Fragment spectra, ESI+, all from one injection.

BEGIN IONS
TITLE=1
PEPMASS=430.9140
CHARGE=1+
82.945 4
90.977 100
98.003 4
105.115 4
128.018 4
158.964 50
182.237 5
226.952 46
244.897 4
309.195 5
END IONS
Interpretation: Reads as salt cluster ion (C6H6O12Na7+). Confidence 0.84. Retention time: 4.5 min.

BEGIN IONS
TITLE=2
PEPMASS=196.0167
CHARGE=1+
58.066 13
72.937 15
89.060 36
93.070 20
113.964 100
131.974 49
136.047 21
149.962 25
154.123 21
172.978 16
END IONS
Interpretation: Likely inorganic or metal-containing ion. Confidence 0.80. Retention time: 4.6 min.

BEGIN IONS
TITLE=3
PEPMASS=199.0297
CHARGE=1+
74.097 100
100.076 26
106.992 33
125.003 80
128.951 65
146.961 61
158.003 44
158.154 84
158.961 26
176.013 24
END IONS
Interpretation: Unknown. Retention time: 4.7 min.

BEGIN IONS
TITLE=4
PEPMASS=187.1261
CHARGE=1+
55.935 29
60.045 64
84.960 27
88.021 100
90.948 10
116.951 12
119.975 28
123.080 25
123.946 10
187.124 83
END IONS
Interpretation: No confident match or formula. Retention time: 5.0 min.

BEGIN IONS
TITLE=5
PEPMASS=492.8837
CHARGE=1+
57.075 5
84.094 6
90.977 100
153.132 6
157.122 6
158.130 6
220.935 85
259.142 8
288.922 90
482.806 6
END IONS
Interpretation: Likely inorganic or metal-containing ion. Confidence 0.80. Retention time: 5.0 min.

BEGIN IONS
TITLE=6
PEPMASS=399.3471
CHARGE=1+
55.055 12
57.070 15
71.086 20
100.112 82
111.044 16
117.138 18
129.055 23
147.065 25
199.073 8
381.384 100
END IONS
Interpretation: Likely formula C24H46O4 ([M+H]+, ion C24H47O4+). Much of the strong signal is not assigned to this ion. Retention time: 5.4 min.

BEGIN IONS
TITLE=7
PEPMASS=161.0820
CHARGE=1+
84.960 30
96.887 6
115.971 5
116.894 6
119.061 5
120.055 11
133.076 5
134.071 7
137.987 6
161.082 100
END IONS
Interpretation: Tentative composition C8H9N4+. The call may need more than this one scan. Retention time: 5.8 min.

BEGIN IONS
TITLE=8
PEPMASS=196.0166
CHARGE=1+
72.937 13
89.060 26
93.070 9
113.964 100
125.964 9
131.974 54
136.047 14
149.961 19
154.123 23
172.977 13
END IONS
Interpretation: Likely inorganic or metal-containing ion. Confidence 0.80. Retention time: 5.8 min.

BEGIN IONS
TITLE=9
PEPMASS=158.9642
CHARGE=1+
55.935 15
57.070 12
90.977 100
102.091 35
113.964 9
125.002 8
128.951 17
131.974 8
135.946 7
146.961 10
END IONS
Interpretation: Likely inorganic or metal-containing ion. This scan alone may not settle the call. Confidence 0.78. Retention time: 5.8 min.

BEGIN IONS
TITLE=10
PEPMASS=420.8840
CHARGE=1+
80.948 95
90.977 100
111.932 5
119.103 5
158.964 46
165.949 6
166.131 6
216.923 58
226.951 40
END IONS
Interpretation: Likely inorganic or metal-containing ion. Confidence 0.80. Retention time: 5.8 min.

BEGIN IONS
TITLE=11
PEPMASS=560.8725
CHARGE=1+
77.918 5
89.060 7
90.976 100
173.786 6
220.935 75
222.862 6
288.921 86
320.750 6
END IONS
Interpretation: Likely inorganic or metal-containing ion. Confidence 0.80. Retention time: 5.9 min.

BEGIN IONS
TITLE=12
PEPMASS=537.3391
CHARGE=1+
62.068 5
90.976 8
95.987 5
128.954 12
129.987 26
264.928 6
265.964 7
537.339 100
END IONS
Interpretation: Composition C28H50NaO8+; not identified further. Another ion of the same compound would help confirm this. Retention time: 6.4 min.

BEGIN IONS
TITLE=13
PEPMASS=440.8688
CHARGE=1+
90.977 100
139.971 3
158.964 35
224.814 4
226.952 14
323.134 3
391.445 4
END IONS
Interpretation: Likely inorganic or metal-containing ion. Confidence 0.80. Retention time: 6.6 min.

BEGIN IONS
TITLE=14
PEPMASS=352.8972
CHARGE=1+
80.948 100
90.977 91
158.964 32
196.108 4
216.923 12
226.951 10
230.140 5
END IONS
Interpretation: Likely inorganic or metal-containing ion. Confidence 0.80. Retention time: 6.6 min.

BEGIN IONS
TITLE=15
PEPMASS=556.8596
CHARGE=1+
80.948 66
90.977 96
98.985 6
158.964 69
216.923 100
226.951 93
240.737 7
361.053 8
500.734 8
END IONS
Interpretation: Likely inorganic or metal-containing ion. Confidence 0.80. Retention time: 6.7 min.

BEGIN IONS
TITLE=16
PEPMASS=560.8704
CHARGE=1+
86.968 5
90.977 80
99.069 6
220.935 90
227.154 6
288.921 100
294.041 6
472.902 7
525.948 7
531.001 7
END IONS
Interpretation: Likely inorganic or metal-containing ion. Confidence 0.80. Retention time: 6.7 min.

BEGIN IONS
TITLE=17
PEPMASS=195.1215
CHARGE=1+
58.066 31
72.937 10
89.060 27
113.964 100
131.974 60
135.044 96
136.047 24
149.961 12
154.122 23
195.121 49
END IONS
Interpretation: Tentative composition C11H16NO2+. The selected precursor is its M+1 isotope peak. Retention time: 6.7 min.

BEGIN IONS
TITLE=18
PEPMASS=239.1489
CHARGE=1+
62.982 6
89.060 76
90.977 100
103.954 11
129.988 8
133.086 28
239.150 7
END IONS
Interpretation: Tentative composition C10H23O6+. This scan alone may not settle the call. Much of the strong signal is not assigned to this ion. Retention time: 6.8 min.

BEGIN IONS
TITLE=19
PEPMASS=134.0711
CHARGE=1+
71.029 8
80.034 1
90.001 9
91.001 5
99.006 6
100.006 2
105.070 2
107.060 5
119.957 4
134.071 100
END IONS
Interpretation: Tentative composition C7H8N3+. This scan alone may not settle the call. Retention time: 6.8 min.

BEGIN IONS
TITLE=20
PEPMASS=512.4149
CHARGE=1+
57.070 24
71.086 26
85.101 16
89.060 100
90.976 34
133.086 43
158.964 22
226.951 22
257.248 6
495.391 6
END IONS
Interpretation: Tentatively Dodecylheptaglycol, CCCCCCCCCCCCOCCOCCOCCOCCOCCOCCOCCO or a related isomer (C26H54O8, [M+NH4]+). Class: Organooxygen compounds. Confidence 0.54. Retention time: 7.0 min.
Candidates for C26H54O8 [M+NH4]+, with the chance of each: 0.54 Dodecylheptaglycol, CCCCCCCCCCCCOCCOCCOCCOCCOCCOCCOCCO; 0.46 other
Peaks: 57.070: C4H9+; 71.086: C5H11+; 85.101: C6H13+; 89.060: C4H9O2+; 133.086: C6H13O3+; 257.248: C16H33O2+; 495.391: C26H55O8+ (NH3 lost)

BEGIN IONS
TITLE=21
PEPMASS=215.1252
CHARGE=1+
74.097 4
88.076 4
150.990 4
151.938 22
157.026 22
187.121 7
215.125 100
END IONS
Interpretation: Unassigned. Retention time: 7.4 min.

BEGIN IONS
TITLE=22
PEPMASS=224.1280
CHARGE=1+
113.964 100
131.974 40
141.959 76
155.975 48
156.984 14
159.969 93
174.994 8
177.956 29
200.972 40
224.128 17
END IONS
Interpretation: Tentative composition C12H18NO3+. The call may need more than this one scan. Much of the strong signal is not assigned to this ion. Retention time: 7.6 min.

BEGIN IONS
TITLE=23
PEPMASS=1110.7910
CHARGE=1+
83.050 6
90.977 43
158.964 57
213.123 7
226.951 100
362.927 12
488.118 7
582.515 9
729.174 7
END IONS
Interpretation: Reads as salt cluster ion (C16H12O28F6Na15+). Confidence 0.89. Retention time: 8.0 min.

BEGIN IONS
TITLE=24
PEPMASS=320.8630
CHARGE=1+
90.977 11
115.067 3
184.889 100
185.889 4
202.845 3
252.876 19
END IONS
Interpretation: Likely inorganic or metal-containing ion. Confidence 0.80. Retention time: 8.0 min.

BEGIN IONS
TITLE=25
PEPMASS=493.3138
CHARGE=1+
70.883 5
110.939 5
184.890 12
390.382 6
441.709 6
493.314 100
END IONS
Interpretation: Tentative composition C26H46NaO7+. Another ion of the same compound would help confirm this. Retention time: 8.7 min.

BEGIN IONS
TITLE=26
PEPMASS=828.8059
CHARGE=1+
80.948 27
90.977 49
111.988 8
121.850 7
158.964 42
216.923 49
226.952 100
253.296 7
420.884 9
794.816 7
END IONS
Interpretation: Reads as salt cluster ion (C11H11O22ClNa13+). Confidence 0.81. Retention time: 8.9 min.

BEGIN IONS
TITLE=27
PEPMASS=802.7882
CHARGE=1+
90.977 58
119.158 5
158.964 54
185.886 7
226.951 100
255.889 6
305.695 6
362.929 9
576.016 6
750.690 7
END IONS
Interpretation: Reads as salt cluster ion (C9H13O20Cl2Na11K+). Confidence 0.70. Retention time: 8.9 min.

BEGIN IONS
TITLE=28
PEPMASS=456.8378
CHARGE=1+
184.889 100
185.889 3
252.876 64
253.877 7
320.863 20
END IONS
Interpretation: Likely inorganic or metal-containing ion. Confidence 0.80. Retention time: 9.1 min.

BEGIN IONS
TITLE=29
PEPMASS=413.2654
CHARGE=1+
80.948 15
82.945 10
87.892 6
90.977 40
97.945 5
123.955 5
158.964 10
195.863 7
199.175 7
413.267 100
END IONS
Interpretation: Tentative composition C24H38NaO4+. Retention time: 9.2 min.

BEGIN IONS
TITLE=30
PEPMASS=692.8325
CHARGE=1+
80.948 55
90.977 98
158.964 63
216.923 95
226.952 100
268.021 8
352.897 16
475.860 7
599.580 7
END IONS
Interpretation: Likely inorganic or metal-containing ion. Confidence 0.80. Retention time: 9.3 min.

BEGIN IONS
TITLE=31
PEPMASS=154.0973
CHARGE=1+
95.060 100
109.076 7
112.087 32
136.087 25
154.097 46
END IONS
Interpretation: Tentatively N-Acetylhistamine, CC(=O)NCCc1c[nH]cn1 or a related isomer (C7H11N3O, [M+H]+). Confidence 0.56. Retention time: 9.3 min.
Candidates for C7H11N3O [M+H]+, with the chance of each: 0.48 N-Acetylhistamine, CC(=O)NCCc1c[nH]cn1; 0.52 other
Peaks: 95.060: C5H7N2+ (C2H5NO lost); 109.076: C6H9N2+ (CH3NO lost); 112.087: C5H10N3+ (C2H2O lost); 136.087: C7H10N3+ (H2O lost); 154.097: C7H12N3O+ (precursor)

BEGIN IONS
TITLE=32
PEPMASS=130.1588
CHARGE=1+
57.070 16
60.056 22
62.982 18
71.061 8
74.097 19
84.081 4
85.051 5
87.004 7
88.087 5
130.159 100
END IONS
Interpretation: Composition C8H20N+; not identified further. Retention time: 9.5 min.

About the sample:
Acquired on: Q Exactive
Run type: blank
Method: C18 RP UHPLC positive, Q Exactive
Dataset: Neurogerm Core buffer-stored samples.
